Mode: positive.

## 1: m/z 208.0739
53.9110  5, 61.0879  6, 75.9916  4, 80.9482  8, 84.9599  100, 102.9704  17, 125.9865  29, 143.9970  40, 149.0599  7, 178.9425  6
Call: Best ion formula, uncertain: C9H15KNO2+. Another ion of the same compound would help confirm this. Some main peaks are unassigned, so the spectrum may be mixed. tR 51 s.

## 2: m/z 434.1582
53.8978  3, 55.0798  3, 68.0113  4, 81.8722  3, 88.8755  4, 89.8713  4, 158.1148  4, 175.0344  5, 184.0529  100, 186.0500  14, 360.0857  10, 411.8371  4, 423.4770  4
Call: Not annotated. tR 85 s.

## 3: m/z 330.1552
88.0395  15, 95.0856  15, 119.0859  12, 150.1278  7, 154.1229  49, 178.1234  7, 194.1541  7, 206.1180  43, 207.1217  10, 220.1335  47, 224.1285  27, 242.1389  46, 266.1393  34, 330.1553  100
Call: Best ion formula, uncertain: C15H24NO7+. Confidence 0.74. tR 127 s.

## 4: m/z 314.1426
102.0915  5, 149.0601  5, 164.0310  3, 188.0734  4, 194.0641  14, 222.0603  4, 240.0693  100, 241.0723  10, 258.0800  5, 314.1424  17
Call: C15H24NO4S+; most likely C15H23NO4S as [M+H]+. No structure assigned. Confidence 0.87. tR 146 s.

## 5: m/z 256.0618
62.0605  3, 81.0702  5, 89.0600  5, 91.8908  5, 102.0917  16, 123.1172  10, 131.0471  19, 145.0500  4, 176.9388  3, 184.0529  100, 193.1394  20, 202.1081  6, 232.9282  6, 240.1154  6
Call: Tentative formulas, best first: C14H10NO4+ (score 0.33, explains 33%). Fragments with one fitting formula: 102.0917 C5H12NO+, 89.0600 C4H9O2+. tR 148 s.

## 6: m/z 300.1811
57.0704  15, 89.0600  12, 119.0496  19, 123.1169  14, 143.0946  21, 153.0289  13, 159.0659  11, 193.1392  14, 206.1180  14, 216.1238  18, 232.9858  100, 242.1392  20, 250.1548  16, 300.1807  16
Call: Best ion formula, uncertain: C15H26NO5+. Confidence 0.59. tR 150 s.

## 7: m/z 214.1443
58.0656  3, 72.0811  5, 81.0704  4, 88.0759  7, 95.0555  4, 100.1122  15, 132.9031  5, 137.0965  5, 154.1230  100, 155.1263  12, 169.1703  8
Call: C11H20NO3+; most likely C11H19NO3 as [M+H]+. No structure assigned. Confidence 0.81. tR 177 s.
Ranked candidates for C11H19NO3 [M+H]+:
0.14 2-[1-(acetamidomethyl)cyclohexyl]acetic acid, CC(=O)NCC1(CC(=O)O)CCCCC1
0.86 other

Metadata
Organism: Homo sapiens
Mass spectrometer: Q Exactive
Study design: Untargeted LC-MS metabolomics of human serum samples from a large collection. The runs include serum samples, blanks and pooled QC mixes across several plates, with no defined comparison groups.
Sample metadata: material: serum
Title: U19 T1000 Serum Untargeted Metabolomics
